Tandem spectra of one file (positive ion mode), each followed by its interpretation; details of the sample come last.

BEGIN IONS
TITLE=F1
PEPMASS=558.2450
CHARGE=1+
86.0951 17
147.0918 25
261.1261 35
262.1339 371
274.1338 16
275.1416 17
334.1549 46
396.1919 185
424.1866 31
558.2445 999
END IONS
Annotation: Ranked ion formulas (unconfirmed): C28H36N3O9+, score 0.27. Retention time: 570 s.

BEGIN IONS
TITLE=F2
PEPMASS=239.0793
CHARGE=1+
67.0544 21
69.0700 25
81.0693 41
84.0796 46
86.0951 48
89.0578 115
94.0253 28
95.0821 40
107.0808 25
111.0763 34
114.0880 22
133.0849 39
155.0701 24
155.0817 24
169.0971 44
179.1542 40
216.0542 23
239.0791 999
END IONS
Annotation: Small ions: 107.0808 C3H11N2O2+, 81.0693 C6H9+, 69.0700 C5H9+, 67.0544 C5H7+. Retention time: 577 s.

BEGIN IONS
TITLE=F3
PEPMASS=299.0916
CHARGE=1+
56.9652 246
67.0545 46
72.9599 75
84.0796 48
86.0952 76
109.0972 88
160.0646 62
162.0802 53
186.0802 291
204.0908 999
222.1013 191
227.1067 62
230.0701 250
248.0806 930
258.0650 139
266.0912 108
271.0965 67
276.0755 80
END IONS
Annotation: Ion formula probably C17H15O5+. The call may need more than this one scan. Much of the strong signal is not assigned to this ion. Retention time: 578 s.

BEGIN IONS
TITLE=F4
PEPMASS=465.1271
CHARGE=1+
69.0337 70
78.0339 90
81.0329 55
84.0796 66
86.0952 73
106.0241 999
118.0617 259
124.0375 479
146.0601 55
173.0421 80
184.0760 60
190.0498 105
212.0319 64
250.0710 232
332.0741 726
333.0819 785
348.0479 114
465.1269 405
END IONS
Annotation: Small ions: 81.0329 C5H5O+, 78.0339 C5H4N+, 69.0337 C4H5O+. Retention time: 580 s.

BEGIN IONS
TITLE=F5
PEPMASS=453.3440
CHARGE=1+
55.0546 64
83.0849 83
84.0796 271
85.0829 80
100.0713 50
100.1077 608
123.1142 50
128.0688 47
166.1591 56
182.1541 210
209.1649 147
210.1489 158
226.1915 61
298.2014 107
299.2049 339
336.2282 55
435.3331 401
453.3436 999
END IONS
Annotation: The ion is C24H45N4O4+. Retention time: 576 s.

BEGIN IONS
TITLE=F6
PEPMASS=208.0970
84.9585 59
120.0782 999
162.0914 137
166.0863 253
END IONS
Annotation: [M+H]+ of C11H13NO3: N-acetylphenylalanine, CC(=O)NC(Cc1ccccc1)C(=O)O. Retention time: 568 s.

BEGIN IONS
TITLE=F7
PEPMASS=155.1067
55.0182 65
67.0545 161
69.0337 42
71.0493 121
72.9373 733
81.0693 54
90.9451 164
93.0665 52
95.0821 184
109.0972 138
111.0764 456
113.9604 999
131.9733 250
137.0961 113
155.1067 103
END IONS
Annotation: Likely formula C9H14O2 ([M+H]+, ion C9H15O2+). Much of the strong signal is not assigned to this ion. Retention time: 578 s.

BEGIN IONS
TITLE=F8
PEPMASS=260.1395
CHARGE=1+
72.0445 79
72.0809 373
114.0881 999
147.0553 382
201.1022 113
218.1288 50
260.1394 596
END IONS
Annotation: Likely formula C14H17N3O2 ([M+H]+, ion C14H18N3O2+). Retention time: 571 s.

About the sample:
Species: Caenorhabditis elegans
Acquired on: Q Exactive HF
Material: spent medium (exo-metabolome)
Genotype: cest-33 mutant
Method: positive ion mode
Study: Modular metabolite assembly in C. elegans depends on carboxylesterases and formation of lysosome-related organelles
MassIVE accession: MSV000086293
